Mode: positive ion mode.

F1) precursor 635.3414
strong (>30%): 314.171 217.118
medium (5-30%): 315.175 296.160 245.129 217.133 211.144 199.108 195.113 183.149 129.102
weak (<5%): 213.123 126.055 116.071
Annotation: C30H47N6O9+; most likely C30H46N6O9 as [M+H]+. No structure assigned. Confidence 0.73. Retention time: 2.6 min.
Chance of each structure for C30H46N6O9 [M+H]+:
  CC(C)CC(NC(=O)C1CCCN1C(=O)C1CCC(=O)N1)C(=O)N1CCCC1C(=O)N1CCCC1C(=O)NC(C(=O)O)C(C)O (in silico), p=10%
  CCC(C)C(NC(=O)C1CCCN1C(=O)C1CCC(=O)N1)C(=O)N1CCCC1C(=O)N1CCCC1C(=O)NC(C(=O)O)C(C)O (in silico), p=3%
  not listed, p=87%
Peaks:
  129.102: C6H13N2O+
  183.149: C10H19N2O+
  195.113: C10H15N2O2+
  199.108: C9H15N2O3+
  211.144: C11H19N2O2+
  213.123: C10H17N2O3+
  217.118: C9H17N2O4+
  217.133: C13H17N2O+
  245.129: C14H17N2O2+
  296.160: C14H22N3O4+
  314.171: C14H24N3O5+

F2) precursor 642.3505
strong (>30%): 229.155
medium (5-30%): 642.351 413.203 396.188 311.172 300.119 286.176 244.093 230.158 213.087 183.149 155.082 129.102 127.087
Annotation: Best ion formula, uncertain: C29H49N6O10+. The selected precursor is its M+1 isotope peak. Confidence 0.54. Retention time: 2.9 min.

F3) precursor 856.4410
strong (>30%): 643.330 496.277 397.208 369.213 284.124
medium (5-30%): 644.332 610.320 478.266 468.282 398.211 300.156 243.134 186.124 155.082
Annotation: C37H62N9O14+; most likely C37H61N9O14 as [M+H]+. No structure assigned. Likely class: Carboxylic acids and derivatives. Confidence 0.83. Retention time: 2.5 min.
Chance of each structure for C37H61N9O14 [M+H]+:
  CCC(C)C(NC(=O)C(CCC(=O)O)NC(=O)CNC(=O)C1CCCN1C(=O)C(NC(=O)C(N)CC(N)=O)C(C)C)C(=O)NC(C(=O)NC(CCC(=O)O)C(=O)O)C(C)C (in silico), p=7%
  CC(C)CC(NC(=O)C(CCC(=O)O)NC(=O)CNC(=O)C1CCCN1C(=O)C(NC(=O)C(N)CC(N)=O)C(C)C)C(=O)NC(C(=O)NC(CCC(=O)O)C(=O)O)C(C)C (in silico), p=4%
  not listed, p=89%
Peaks:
  155.082: C7H11N2O2+
  186.124: C8H16N3O2+

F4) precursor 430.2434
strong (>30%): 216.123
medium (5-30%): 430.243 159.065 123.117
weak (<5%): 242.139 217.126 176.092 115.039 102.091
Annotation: [M+H]+ of C21H35NO8, probably COC(=O)CCC(=O)OCCN1C(C)(C)CC(OC(=O)CCC(=O)OC)CC1(C)C. Likely class: Carboxylic acids and derivatives. Confidence 0.77. Retention time: 3.0 min.
Chance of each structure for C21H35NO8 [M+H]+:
  COC(=O)CCC(=O)OCCN1C(C)(C)CC(OC(=O)CCC(=O)OC)CC1(C)C, p=77%
  not listed, p=23%
Peaks:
  123.117: C9H15+
  159.065: C7H11O4+ (piece *CCOC(=O)CCC(=O)OC)
  176.092: C7H14NO4+
  216.123: C10H18NO4+
  430.243: precursor

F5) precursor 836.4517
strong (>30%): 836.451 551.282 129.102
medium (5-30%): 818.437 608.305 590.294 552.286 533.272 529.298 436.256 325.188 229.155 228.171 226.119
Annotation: By mass alone: 129.102 C6H13N2O+. Retention time: 2.7 min.

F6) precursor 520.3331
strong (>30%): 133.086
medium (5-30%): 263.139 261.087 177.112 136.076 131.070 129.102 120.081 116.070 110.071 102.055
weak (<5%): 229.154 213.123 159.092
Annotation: Tentatively undecaethylene glycol, OCCOCCOCCOCCOCCOCCOCCOCCOCCOCCOCCO (C22H46O12, [M+NH4]+). Confidence 0.52. Retention time: 2.7 min.
Chance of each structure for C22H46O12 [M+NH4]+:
  undecaethylene glycol, OCCOCCOCCOCCOCCOCCOCCOCCOCCOCCOCCO, p=52%
  not listed, p=48%
Peaks:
  131.070: C6H11O3+
  133.086: C6H13O3+
  177.112: C8H17O4+

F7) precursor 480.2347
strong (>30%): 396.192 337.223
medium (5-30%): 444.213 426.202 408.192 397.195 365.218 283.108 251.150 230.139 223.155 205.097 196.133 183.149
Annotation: Neutral losses: 2 H2O to 444.213, 3 H2O to 426.202. Ranked ion formulas (unconfirmed): C23H34N3O8+, score 0.49. Retention time: 2.5 min.

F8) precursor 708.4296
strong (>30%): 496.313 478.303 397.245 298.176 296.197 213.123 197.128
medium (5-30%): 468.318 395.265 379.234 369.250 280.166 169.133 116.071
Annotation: [M+H]+ of C34H57N7O9; probably CC(C)C(NC(=O)C(NC(=O)C1CCCN1C(=O)C(N)C(C)O)C(C)C)C(=O)NC(C(=O)N1CCCC1C(=O)N1CCCC1C(=O)O)C(C)C or a near isomer. Confidence 0.80. Retention time: 2.6 min.
Chance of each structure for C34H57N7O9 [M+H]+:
  CC(C)C(NC(=O)C(NC(=O)C1CCCN1C(=O)C(N)C(C)O)C(C)C)C(=O)NC(C(=O)N1CCCC1C(=O)N1CCCC1C(=O)O)C(C)C, p=80%
  not listed, p=20%
Peaks:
  116.071: C5H10NO2+
  169.133: C9H17N2O+
  197.128: C10H17N2O2+
  213.123: C10H17N2O3+
  280.166: C14H22N3O3+
  296.197: C15H26N3O3+
  496.313: C24H42N5O6+

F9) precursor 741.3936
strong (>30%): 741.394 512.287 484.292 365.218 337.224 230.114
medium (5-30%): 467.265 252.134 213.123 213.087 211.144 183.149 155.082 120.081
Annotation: [M+H]+ of C36H52N8O9; a weak lead is CCC(C)C(NC(=O)C1CCCN1C(=O)CNC(=O)C1CCCN1C(=O)C(N)Cc1ccccc1)C(=O)N1CCCC1C(=O)NC(CC(N)=O)C(=O)O or something close to it. Confidence 0.54. Retention time: 2.9 min.
Chance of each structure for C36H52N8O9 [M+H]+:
  CCC(C)C(NC(=O)C1CCCN1C(=O)CNC(=O)C1CCCN1C(=O)C(N)Cc1ccccc1)C(=O)N1CCCC1C(=O)NC(CC(N)=O)C(=O)O, p=54%
  CC(C)CC(NC(=O)C1CCCN1C(=O)CNC(=O)C1CCCN1C(=O)C(N)Cc1ccccc1)C(=O)N1CCCC1C(=O)NC(CC(N)=O)C(=O)O (in silico), p=3%
  not listed, p=43%
Peaks:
  120.081: C8H10N+
  155.082: C7H11N2O2+
  183.149: C10H19N2O+
  211.144: C11H19N2O2+
  213.087: C9H13N2O4+
  213.123: C10H17N2O3+
  230.114: C9H16N3O4+
  252.134: C12H18N3O3+
  741.394: precursor

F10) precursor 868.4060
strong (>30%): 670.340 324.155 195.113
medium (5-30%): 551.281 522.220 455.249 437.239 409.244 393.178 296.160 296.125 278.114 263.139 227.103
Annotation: Best ion formula, uncertain: C37H58N9O15+. A better scan would help confirm this. Confidence 0.77. Retention time: 2.5 min.
Peaks:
  195.113: C10H15N2O2+
  263.139: C14H19N2O3+

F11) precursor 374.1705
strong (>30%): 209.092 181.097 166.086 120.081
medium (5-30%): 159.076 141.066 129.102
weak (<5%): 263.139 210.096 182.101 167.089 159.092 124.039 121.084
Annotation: C19H24N3O5+; most likely C19H23N3O5 as [M+H]+. No structure assigned. Confidence 0.76. Retention time: 2.8 min.
Chance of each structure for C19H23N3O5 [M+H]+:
  O=C1CCC(C(=O)N2CCCC2C(=O)NC(Cc2ccccc2)C(=O)O)N1 (in silico), p=12%
  O=C1CCC(C(=O)NC(Cc2ccccc2)C(=O)N2CCCC2C(=O)O)N1, p=5%
  not listed, p=83%
Peaks:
  120.081: C8H10N+
  129.102: C6H13N2O+
  141.066: C6H9N2O2+
  159.076: C6H11N2O3+
  166.086: C9H12NO2+
  181.097: C9H13N2O2+
  209.092: C10H13N2O3+
  263.139: C14H19N2O3+

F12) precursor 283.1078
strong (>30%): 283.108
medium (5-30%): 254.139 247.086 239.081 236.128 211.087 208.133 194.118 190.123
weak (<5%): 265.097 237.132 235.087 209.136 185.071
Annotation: C16H15N2O3+; most likely C16H14N2O3 as [M+H]+. No structure assigned. Retention time: 2.7 min.

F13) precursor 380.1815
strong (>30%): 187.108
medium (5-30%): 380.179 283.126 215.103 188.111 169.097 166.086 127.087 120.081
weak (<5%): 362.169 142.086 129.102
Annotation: [M+H]+ of C18H25N3O6; probably Asp-Val-Phe, CC(C)C(NC(=O)C(N)CC(=O)O)C(=O)NC(Cc1ccccc1)C(=O)O or a near isomer. Likely class: Polypeptides. Confidence 0.70. Retention time: 2.4 min.
Chance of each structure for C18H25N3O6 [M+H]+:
  Asp-Val-Phe, CC(C)C(NC(=O)C(N)CC(=O)O)C(=O)NC(Cc1ccccc1)C(=O)O, p=70%
  not listed, p=30%
Peaks:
  120.081: C8H10N+
  127.087: C6H11N2O+
  129.102: C6H13N2O+
  166.086: C9H12NO2+
  169.097: C8H13N2O2+
  187.108: C8H15N2O3+
  215.103: C9H15N2O4+
  380.179: precursor

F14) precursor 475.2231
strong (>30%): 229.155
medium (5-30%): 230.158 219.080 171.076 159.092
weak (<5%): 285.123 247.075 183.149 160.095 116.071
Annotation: Best ion formula, uncertain: C20H35N4O7S+. Confidence 0.80. Retention time: 2.6 min.
Peaks:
  159.092: C10H11N2+
  171.076: C7H11N2O3+
  229.155: C11H21N2O3+

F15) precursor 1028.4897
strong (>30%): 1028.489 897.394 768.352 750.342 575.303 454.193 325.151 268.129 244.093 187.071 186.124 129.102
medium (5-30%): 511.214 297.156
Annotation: Unassigned. Retention time: 2.6 min.

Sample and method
Sample origin: Streptomyces sp.
Instrument: Q Exactive
Sample: material: culture extract; medium: ISP-2 agar; method: C18 reversed phase, positive mode DDA, Q Exactive; extract: methanol; time: 14 days
Title: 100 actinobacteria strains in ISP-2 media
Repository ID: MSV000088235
